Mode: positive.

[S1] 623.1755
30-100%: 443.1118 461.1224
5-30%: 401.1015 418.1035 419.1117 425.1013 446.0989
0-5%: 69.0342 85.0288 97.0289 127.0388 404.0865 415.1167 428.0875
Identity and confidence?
Ion C32H31O13+, likely [M+H]+ of C32H30O13; structure open. Retention time: 5.2 min.

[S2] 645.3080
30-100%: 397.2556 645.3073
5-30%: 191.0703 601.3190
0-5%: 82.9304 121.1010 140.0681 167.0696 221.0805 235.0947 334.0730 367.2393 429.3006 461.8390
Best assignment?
Best ion formula, uncertain: C29H50NaO14+. Another ion of the same compound would help confirm this. Retention time: 5.4 min.

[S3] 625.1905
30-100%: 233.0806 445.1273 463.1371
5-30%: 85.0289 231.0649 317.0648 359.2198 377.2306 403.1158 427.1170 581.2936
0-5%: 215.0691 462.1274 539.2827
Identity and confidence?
Ion C32H33O13+, likely [M+H]+ of C32H32O13; structure open. Retention time: 5.4 min.

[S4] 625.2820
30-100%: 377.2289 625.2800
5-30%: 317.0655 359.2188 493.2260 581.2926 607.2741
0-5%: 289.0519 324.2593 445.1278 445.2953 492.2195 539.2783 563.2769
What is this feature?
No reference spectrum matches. Ranked ion formulas (unconfirmed): C34H40F3N4O2S+ (97% of fragment height). Retention time: 5.6 min.

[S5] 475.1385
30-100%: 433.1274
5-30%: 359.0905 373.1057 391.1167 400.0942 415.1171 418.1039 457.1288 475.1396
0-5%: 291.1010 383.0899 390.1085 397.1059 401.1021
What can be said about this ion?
Ion C27H23O8+, likely [M+H]+ of C27H22O8; structure open. Retention time: 5.8 min.

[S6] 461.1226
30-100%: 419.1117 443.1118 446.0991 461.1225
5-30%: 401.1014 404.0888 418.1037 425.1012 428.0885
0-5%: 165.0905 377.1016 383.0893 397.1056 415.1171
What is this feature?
Ion C26H21O8+, likely [M+H]+ of C26H20O8; structure open. Retention time: 5.9 min.

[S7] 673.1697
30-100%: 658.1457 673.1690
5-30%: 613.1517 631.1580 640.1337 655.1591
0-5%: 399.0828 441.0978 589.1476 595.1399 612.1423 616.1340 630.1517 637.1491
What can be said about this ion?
Ion C39H29O11+, likely [M+H]+ of C39H28O11; structure open. Retention time: 6.0 min.

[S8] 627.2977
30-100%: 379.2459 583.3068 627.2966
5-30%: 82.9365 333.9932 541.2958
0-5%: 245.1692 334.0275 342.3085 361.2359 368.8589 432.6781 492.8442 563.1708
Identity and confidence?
Best ion formula, uncertain: C29H48NaO13+. Another ion of the same compound would help confirm this. Retention time: 6.0 min.
Peaks:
361.2359 C20H34NaO4+
379.2459 C20H36NaO5+
627.2966 C29H48NaO13+ precursor

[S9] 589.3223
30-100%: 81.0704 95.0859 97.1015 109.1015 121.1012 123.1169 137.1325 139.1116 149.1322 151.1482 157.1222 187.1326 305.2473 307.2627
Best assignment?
Best ion formula, uncertain: C29H49O12+. Another ion of the same compound would help confirm this. Retention time: 6.0 min.
Peaks:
81.0704 C6H9+
95.0859 C7H11+
97.1015 C7H13+
109.1015 C8H13+
121.1012 C9H13+
123.1169 C9H15+
137.1325 C10H17+
139.1116 C9H15O+
149.1322 C11H17+
151.1482 C11H19+
157.1222 C9H17O2+
187.1326 C10H19O3+
305.2473 C20H33O2+

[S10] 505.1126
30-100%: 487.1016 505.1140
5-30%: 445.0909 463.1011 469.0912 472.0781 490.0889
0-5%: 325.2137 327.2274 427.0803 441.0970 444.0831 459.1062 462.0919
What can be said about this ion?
Composition C27H21O10+; not identified further. A better scan would help confirm this. Retention time: 6.3 min.

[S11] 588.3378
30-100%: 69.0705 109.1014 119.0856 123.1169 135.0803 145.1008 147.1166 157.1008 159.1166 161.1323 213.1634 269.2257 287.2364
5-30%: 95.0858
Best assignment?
Composition C29H50NO11+; not identified further. Likely class: Prenol lipids. Retention time: 6.3 min.
Peaks:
69.0705 C5H9+
95.0858 C7H11+
109.1014 C8H13+
119.0856 C9H11+
123.1169 C9H15+
135.0803 C9H11O+
145.1008 C11H13+
147.1166 C11H15+
157.1008 C12H13+
159.1166 C12H15+
161.1323 C12H17+
213.1634 C16H21+

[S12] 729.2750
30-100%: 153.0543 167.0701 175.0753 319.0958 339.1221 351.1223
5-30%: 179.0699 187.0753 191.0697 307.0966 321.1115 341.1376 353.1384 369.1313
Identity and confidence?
Ion C37H45O15+, likely [M+H]+ of C37H44O15; structure open. Retention time: 6.6 min.
Peaks:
153.0543 C8H9O3+
167.0701 C9H11O3+
175.0753 C11H11O2+
179.0699 C10H11O3+
187.0753 C12H11O2+
191.0697 C11H11O3+
307.0966 C19H15O4+
353.1384 C21H21O5+

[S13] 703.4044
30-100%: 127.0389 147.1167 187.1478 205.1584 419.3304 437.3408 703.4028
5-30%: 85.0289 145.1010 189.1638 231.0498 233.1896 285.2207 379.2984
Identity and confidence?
Best ion formula, uncertain: C39H59O11+. Retention time: 6.6 min.
Peaks:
85.0289 C4H5O2+
127.0389 C6H7O3+
145.1010 C11H13+
147.1167 C11H15+
187.1478 C14H19+
189.1638 C14H21+
205.1584 C14H21O+
231.0498 C9H11O7+
233.1896 C16H25O+
703.4028 C39H59O11+ precursor

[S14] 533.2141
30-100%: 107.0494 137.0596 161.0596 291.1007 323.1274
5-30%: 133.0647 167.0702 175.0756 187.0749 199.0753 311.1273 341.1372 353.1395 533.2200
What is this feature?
Best ion formula, uncertain: C31H33O8+. Retention time: 6.7 min.
Peaks:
107.0494 C7H7O+
133.0647 C9H9O+
137.0596 C8H9O2+
161.0596 C10H9O2+
167.0702 C9H11O3+
175.0756 C11H11O2+
187.0749 C12H11O2+
199.0753 C13H11O2+
353.1395 C21H21O5+ loss of C10H12O3
533.2200 C31H33O8+ precursor

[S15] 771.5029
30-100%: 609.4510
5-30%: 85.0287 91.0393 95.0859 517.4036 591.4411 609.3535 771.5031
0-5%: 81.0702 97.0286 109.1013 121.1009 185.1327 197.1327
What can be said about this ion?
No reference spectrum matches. Formula: undetermined. Precursor loses C6H10O5 to 609.4510. Low-mass fragments fit 95.0859 C7H11+, 91.0393 C3H7O3+, 85.0287 C4H5O2+. Retention time: 6.9 min.

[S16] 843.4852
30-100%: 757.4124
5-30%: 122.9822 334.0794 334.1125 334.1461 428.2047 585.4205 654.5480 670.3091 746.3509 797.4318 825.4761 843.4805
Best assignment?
Best ion formula, uncertain: C42H71N2O15+. Another ion of the same compound would help confirm this. Retention time: 7.1 min.
Peaks:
585.4205 C29H61O11+
670.3091 C32H48NO14+ loss of C10H23NO
757.4124 C37H61N2O14+ loss of C5H10O
797.4318 C41H65O15+ loss of CH6N2
825.4761 C42H69N2O14+ loss of H2O
843.4805 C42H71N2O15+ precursor

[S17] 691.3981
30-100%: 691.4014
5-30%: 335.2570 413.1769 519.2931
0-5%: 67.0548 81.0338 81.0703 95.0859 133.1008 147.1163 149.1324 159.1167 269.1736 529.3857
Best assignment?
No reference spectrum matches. Formula: undetermined. Low-mass fragments fit 149.1324 C11H17+, 95.0859 C7H11+, 81.0703 C6H9+, 81.0338 C5H5O+. Retention time: 7.5 min.

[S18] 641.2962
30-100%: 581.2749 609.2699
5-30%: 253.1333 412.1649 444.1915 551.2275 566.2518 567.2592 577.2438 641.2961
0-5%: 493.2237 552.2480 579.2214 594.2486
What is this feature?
Ion C36H41N4O7+, likely [M+H]+ of C36H40N4O7; structure open. Retention time: 8.0 min.

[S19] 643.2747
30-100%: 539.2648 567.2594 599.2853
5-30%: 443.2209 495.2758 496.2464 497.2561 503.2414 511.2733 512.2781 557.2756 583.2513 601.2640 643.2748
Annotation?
Best ion formula, uncertain: C35H39N4O8+. Retention time: 8.4 min.

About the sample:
Species: Tradescantia
MS platform: Orbitrap Fusion
Run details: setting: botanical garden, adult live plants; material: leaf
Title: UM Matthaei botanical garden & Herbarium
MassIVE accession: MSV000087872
